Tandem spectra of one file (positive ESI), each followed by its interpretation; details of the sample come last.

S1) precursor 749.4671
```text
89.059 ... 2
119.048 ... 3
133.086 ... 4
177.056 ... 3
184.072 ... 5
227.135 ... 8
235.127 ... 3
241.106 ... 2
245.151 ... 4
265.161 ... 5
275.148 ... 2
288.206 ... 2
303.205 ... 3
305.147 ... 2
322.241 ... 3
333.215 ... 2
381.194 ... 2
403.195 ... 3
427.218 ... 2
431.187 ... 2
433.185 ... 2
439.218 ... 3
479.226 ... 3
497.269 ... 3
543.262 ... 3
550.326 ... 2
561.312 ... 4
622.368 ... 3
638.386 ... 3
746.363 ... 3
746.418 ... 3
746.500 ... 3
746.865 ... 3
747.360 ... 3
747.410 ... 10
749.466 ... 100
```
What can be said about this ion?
Fragments with one fitting formula: 133.086 C6H13O3+, 89.059 C4H9O2+. Commonly read as 133.086 (polyethylene glycol unit), 89.059 (polyethylene glycol unit), though other structures fit. Formula: undetermined. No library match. RT 261 s.

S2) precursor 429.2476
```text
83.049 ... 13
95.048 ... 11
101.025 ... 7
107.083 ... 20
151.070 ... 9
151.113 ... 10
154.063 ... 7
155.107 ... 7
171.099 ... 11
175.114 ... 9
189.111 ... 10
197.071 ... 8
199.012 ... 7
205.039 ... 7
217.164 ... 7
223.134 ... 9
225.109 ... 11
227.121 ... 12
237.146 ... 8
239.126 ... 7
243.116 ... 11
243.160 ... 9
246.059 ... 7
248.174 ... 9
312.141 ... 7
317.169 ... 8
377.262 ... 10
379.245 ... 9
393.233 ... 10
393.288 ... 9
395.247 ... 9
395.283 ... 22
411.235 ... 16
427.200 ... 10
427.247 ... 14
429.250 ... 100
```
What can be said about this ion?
Best ion formula, uncertain: C22H37O8+. A better scan would help confirm this. RT 261 s.

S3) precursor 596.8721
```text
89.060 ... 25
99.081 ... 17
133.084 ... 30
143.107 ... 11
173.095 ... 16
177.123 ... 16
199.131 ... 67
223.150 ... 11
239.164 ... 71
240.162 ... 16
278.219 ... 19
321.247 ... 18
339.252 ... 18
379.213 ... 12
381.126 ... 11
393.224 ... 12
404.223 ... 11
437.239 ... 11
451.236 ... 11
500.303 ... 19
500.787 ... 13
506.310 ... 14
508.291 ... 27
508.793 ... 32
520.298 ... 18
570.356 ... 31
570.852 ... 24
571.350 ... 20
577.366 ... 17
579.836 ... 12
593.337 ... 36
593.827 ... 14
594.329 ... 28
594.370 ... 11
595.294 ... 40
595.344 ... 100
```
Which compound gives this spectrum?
Fragments with one fitting formula: 143.107 C8H15O2+, 99.081 C6H11O+, 89.060 C4H9O2+. Commonly read as 89.060 (polyethylene glycol unit), though other structures fit. Formula: undetermined. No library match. RT 262 s.

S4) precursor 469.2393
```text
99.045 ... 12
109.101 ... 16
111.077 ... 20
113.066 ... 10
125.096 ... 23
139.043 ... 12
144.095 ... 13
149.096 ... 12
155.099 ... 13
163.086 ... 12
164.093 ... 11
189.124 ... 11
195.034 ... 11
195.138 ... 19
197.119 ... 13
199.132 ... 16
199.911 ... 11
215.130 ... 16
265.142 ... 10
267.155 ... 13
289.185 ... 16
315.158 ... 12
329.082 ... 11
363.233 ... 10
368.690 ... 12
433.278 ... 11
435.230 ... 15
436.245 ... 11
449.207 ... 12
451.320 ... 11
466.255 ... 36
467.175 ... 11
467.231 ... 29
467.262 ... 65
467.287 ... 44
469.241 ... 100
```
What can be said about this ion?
Best ion formula, uncertain: C22H38NaO9+. This ion alone may not settle the call. Much of the strong signal is not assigned to this ion. RT 262 s.

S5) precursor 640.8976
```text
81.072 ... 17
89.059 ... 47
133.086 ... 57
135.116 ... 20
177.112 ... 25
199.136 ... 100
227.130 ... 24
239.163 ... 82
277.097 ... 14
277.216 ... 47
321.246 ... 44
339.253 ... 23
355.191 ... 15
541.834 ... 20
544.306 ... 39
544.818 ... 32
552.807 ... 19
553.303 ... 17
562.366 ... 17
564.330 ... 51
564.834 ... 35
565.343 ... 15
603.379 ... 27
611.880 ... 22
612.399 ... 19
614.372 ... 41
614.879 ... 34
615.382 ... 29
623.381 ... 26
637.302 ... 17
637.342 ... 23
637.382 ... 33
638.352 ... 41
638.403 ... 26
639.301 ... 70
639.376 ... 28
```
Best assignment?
Fragments with one fitting formula: 135.116 C10H15+, 133.086 C6H13O3+, 89.059 C4H9O2+. Commonly read as 133.086 (polyethylene glycol unit), 89.059 (polyethylene glycol unit), though other structures fit. Formula: undetermined. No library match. RT 264 s.

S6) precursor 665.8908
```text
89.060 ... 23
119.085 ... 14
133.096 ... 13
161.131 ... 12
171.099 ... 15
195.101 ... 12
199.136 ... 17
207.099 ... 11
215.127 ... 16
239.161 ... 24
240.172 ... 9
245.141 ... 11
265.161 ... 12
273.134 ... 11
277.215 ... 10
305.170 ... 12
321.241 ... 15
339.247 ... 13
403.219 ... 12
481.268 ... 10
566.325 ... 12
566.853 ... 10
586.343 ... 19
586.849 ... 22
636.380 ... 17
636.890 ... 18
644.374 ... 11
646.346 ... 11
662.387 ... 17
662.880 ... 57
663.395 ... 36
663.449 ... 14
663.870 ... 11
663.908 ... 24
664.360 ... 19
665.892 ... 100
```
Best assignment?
Fragments with one fitting formula: 161.131 C12H17+, 119.085 C9H11+, 89.060 C4H9O2+. Commonly read as 89.060 (polyethylene glycol unit), though other structures fit. Formula: undetermined. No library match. RT 264 s.

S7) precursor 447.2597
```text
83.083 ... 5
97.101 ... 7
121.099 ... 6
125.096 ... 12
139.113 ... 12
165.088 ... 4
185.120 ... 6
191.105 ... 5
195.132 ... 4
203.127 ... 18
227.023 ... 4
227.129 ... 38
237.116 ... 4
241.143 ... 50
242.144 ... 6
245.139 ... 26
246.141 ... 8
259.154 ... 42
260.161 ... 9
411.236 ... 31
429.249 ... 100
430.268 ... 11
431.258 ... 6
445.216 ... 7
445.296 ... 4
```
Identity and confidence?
Best ion formula, uncertain: C22H39O9+. RT 265 s.
Assigned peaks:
- 97.101 C7H13+
- 125.096 C8H13O+
- 203.127 C10H19O4+
- 241.143 C13H21O4+
- 245.139 C12H21O5+
- 259.154 C13H23O5+
- 411.236 C22H35O7+ (loss of 2 H2O)
- 429.249 C22H37O8+ (loss of H2O)

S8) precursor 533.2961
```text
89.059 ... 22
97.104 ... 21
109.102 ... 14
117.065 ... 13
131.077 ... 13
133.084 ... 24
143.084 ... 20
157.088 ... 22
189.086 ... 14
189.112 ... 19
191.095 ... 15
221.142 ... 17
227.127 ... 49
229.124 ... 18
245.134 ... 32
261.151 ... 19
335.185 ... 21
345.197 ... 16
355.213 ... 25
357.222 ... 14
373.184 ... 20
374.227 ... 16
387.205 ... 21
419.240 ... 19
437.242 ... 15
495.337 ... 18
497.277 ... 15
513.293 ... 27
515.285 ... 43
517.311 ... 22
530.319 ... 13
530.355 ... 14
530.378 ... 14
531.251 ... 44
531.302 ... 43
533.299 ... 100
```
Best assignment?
Mass differences fit H2O to 515.285. Fragments with one fitting formula: 117.065 C4H9N2O2+, 89.059 C4H9O2+. Commonly read as 89.059 (polyethylene glycol unit), though other structures fit. Formula: undetermined. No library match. RT 267 s.

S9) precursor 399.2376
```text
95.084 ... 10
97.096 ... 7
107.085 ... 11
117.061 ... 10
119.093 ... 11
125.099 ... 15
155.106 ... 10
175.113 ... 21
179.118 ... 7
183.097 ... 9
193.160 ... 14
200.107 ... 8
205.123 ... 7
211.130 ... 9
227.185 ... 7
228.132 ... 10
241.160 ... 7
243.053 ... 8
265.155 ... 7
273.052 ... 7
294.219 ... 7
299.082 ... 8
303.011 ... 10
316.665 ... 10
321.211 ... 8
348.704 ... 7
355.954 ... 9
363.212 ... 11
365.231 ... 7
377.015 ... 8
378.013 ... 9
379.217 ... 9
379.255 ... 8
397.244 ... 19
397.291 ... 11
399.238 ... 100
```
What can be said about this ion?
Best ion formula, uncertain: C21H35O7+. RT 267 s.

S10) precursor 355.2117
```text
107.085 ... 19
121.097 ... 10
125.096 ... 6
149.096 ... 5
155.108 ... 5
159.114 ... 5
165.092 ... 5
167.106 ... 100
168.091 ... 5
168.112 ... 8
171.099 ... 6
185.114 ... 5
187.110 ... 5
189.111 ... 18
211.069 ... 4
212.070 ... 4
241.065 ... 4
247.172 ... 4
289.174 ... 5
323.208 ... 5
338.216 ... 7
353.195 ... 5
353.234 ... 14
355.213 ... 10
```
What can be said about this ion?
Best ion formula, uncertain: C19H31O6+. RT 268 s.
Assigned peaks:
- 107.085 C8H11+
- 125.096 C8H13O+
- 149.096 C10H13O+
- 167.106 C10H15O2+
- 189.111 C9H17O4+
- 355.213 precursor

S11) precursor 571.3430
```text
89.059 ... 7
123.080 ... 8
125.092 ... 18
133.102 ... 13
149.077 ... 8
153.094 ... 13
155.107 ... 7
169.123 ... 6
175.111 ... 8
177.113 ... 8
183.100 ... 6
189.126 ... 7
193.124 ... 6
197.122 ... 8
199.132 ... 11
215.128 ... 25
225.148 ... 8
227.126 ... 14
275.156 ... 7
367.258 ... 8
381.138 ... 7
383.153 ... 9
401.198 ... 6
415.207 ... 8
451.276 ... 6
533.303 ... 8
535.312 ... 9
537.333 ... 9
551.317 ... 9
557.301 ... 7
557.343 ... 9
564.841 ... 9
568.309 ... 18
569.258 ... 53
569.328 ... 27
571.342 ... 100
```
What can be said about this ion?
Fragments with one fitting formula: 169.123 C10H17O2+, 89.059 C4H9O2+. Formula: undetermined. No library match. RT 268 s.

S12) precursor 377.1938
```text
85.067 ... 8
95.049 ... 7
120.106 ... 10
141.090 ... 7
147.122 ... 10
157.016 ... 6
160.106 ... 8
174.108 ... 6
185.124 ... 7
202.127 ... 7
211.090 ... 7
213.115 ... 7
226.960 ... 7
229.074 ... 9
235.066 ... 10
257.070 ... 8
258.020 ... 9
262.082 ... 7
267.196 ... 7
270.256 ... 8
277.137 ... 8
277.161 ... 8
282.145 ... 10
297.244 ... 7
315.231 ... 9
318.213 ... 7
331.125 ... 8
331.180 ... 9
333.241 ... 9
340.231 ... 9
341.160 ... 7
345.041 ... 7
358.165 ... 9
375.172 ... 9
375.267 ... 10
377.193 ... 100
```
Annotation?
Best ion formula, uncertain: C19H30NaO6+. This ion alone may not settle the call. RT 269 s.

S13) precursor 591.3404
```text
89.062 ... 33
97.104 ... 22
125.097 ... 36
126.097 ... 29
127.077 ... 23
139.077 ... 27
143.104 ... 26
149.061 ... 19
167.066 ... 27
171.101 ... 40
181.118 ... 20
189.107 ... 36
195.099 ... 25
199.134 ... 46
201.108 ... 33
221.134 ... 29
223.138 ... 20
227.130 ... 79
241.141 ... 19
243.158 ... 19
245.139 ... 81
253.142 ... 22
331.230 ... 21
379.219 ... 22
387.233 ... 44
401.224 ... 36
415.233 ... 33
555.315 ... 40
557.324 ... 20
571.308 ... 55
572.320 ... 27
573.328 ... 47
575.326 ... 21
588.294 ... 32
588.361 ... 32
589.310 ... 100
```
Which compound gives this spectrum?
Mass differences fit H2O to 573.328. Formula: undetermined. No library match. RT 269 s.

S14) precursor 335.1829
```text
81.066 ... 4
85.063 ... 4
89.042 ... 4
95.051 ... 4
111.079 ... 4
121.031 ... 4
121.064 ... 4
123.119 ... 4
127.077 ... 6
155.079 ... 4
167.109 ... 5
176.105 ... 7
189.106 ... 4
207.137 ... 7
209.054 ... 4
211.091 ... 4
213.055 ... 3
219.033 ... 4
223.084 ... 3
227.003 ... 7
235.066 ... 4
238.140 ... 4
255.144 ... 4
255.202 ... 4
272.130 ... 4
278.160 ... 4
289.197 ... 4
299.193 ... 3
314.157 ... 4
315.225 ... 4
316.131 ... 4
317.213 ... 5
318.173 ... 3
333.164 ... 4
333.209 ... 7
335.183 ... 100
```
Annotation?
Best ion formula, uncertain: C17H28NaO5+. This spectrum alone may not be enough to confirm it. RT 270 s.

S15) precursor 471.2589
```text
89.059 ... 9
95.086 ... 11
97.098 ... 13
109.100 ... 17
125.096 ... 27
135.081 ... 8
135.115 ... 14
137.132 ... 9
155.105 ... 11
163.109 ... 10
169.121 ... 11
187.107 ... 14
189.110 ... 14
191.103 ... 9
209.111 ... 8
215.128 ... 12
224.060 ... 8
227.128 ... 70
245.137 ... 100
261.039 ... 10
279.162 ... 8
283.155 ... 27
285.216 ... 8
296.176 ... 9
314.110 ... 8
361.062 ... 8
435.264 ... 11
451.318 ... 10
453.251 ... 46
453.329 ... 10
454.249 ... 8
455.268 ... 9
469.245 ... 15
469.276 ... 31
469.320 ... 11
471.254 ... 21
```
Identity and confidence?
Best ion formula, uncertain: C24H39O9+. RT 271 s.
Assigned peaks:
- 89.059 C4H9O2+
- 95.086 C7H11+
- 109.100 C8H13+
- 125.096 C8H13O+
- 135.081 C9H11O+
- 137.132 C10H17+
- 169.121 C10H17O2+
- 215.128 C11H19O4+
- 227.128 C12H19O4+
- 245.137 C12H21O5+
- 283.155 C15H23O5+
- 471.254 precursor

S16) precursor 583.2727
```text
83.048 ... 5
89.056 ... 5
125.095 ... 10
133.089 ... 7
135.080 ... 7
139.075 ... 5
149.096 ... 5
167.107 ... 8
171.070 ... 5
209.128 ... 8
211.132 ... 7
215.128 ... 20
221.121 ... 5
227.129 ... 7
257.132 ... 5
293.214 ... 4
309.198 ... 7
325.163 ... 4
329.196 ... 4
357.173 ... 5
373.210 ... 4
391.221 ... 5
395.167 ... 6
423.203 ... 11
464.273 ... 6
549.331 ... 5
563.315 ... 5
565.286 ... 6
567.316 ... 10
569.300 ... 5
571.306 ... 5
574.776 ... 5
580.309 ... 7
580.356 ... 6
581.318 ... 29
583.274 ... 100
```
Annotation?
Fragments with one fitting formula: 149.096 C10H13O+, 139.075 C8H11O2+, 135.080 C9H11O+. Formula: undetermined. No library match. RT 273 s.
